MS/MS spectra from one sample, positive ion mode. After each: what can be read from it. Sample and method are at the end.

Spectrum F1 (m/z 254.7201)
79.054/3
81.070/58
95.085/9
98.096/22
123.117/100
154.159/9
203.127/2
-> No formula scored well. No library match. Observed at 172 s.

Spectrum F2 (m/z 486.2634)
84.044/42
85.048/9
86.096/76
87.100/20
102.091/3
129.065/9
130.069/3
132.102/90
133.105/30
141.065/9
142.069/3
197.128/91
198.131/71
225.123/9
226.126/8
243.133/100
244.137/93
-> Tentative composition C22H37N4O8+. What was isolated is the M+1 isotope of that ion. Observed at 110 s.

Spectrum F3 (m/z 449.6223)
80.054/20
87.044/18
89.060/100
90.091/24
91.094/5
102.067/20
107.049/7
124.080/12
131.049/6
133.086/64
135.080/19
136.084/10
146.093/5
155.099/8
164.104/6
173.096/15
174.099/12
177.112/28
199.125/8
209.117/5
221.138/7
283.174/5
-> Low-mass fragments fit 133.086 C6H13O3+, 107.049 C7H7O+, 90.091 C4H12NO+, 89.060 C4H9O2+, 87.044 C4H7O2+. No formula scored well. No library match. Observed at 179 s.

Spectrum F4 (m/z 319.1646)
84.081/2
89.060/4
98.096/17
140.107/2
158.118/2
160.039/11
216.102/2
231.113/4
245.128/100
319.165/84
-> C17H23N2O4+; most likely C17H22N2O4 as [M+H]+. No structure assigned. Observed at 143 s.
Annotated peaks: m/z 98.096 C6H12N+; m/z 160.039 C9H6NO2+; m/z 245.128 C14H17N2O2+ loss of C3H6O2; m/z 319.165 C17H23N2O4+ (precursor)

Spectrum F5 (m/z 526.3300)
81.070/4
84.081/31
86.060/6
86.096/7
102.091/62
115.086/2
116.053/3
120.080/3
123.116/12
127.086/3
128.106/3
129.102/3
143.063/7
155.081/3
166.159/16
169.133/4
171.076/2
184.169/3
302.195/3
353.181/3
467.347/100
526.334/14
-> Low-mass fragments fit 166.159 C11H20N+, 123.116 C9H15+, 86.096 C5H12N+, 86.060 C4H8NO+, 84.081 C5H10N+. No formula scored well. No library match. Observed at 120 s.

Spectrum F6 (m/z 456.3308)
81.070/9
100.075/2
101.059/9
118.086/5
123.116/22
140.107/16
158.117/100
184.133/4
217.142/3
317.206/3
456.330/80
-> Tentative composition C25H46NO6+. Observed at 221 s.
Annotated peaks: m/z 81.070 C6H9+; m/z 101.059 C5H9O2+; m/z 118.086 C5H12NO2+; m/z 123.116 C9H15+; m/z 140.107 C8H14NO+; m/z 158.117 C8H16NO2+; m/z 456.330 C25H46NO6+ (precursor)

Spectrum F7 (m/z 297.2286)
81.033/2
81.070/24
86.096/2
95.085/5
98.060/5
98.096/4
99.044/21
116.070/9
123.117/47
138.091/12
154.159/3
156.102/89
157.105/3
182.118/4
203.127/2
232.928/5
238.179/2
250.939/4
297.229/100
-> Low-mass fragments fit 156.102 C8H14NO2+, 138.091 C8H12NO+, 123.117 C9H15+, 116.070 C5H10NO2+, 95.085 C7H11+, 81.070 C6H9+. No formula scored well. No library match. Observed at 184 s.

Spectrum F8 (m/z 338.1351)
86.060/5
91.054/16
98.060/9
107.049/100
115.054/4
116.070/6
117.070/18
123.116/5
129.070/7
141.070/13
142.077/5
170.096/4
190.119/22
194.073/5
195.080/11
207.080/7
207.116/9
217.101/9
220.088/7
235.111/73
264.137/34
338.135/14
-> C18H21NNaO4+; most likely C18H21NO4 as [M+Na]+. No structure assigned. Another ion of the same compound would help confirm this. Observed at 190 s.
Annotated peaks: m/z 86.060 C4H8NO+; m/z 91.054 C7H7+; m/z 98.060 C5H8NO+; m/z 107.049 C7H7O+; m/z 115.054 C9H7+; m/z 116.070 C5H10NO2+; m/z 117.070 C9H9+; m/z 123.116 C9H15+; m/z 129.070 C10H9+; m/z 141.070 C11H9+; m/z 170.096 C12H12N+; m/z 190.119 C10H17NNaO+; m/z 195.080 C14H11O+; m/z 207.080 C15H11O+; m/z 207.116 C16H15+; m/z 217.101 C17H13+; m/z 235.111 C17H15O+; m/z 264.137 C18H18NO+ loss of H3NaO3; m/z 338.135 C18H21NNaO4+ (precursor)

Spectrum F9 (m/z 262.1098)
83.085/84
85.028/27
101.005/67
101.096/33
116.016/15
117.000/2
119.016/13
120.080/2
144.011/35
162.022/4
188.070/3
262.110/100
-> Tentative composition C11H20NO4S+. Observed at 97 s.
Annotated peaks: m/z 83.085 C6H11+; m/z 85.028 C4H5O2+; m/z 101.005 C4H5OS+; m/z 101.096 C6H13O+; m/z 116.016 C4H6NOS+; m/z 119.016 C4H7O2S+; m/z 144.011 C5H6NO2S+; m/z 162.022 C5H8NO3S+; m/z 262.110 C11H20NO4S+ (precursor)

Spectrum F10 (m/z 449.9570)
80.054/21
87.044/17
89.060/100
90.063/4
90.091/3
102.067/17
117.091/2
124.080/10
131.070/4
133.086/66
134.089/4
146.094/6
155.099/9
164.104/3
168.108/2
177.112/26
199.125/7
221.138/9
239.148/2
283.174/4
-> Low-mass fragments fit 89.060 C4H9O2+, 87.044 C4H7O2+. No formula scored well. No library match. Observed at 179 s.

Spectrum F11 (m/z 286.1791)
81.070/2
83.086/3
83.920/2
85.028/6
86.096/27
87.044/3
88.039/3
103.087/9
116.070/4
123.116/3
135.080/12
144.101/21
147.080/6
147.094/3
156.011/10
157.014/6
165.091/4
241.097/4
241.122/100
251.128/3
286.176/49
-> C18H24NO2+; most likely C18H23NO2 as [M+H]+. No structure assigned. Observed at 157 s.
Annotated peaks: m/z 85.028 C4H5O2+; m/z 86.096 C5H12N+; m/z 135.080 C9H11O+; m/z 144.101 C7H14NO2+; m/z 147.080 C10H11O+; m/z 241.122 C16H17O2+ loss of C2H7N

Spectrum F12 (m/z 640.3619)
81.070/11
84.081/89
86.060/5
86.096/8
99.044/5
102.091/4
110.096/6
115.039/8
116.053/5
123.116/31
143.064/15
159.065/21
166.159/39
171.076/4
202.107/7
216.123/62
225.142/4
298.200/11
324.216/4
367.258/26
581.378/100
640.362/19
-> Low-mass fragments fit 166.159 C11H20N+, 123.116 C9H15+, 115.039 C5H7O3+, 110.096 C7H12N+, 86.096 C5H12N+, 84.081 C5H10N+, 81.070 C6H9+. No formula scored well. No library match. Observed at 150 s.

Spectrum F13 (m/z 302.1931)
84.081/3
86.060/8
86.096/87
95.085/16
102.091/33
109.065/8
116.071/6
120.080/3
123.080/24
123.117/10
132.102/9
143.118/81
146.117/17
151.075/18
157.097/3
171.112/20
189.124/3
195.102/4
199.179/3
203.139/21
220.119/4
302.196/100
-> Low-mass fragments fit 146.117 C7H16NO2+, 143.118 C7H15N2O+, 123.117 C9H15+, 95.085 C7H11+, 86.096 C5H12N+, 86.060 C4H8NO+. No formula scored well. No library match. Observed at 130 s.

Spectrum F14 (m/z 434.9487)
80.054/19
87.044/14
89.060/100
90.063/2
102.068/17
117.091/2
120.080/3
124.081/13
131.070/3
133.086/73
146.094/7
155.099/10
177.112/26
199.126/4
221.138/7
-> Low-mass fragments fit 89.060 C4H9O2+, 87.044 C4H7O2+. No formula scored well. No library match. Observed at 178 s.

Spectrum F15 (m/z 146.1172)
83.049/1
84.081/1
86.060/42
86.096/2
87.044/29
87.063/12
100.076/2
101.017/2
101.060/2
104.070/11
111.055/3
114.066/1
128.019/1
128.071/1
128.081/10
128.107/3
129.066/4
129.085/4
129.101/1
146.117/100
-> Composition C7H16NO2+; not identified further. A better scan would help confirm this. Observed at 19 s.
Annotated peaks: m/z 86.060 C4H8NO+ loss of C3H8O; m/z 86.096 C5H12N+ loss of C2H4O2; m/z 87.044 C4H7O2+ loss of C3H9N; m/z 101.060 C5H9O2+ loss of C2H7N; m/z 104.070 C4H10NO2+ loss of C3H6; m/z 128.107 C7H14NO+ loss of H2O; m/z 146.117 C7H16NO2+ (precursor)

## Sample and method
Sample origin: Homo sapiens
MS platform: Q Exactive
Material: tooth powder
Method: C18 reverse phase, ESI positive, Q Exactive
Clinical group: no disease reported
Extract: methanol-water (1:1)
Study: phase2 1000 teeth
Repository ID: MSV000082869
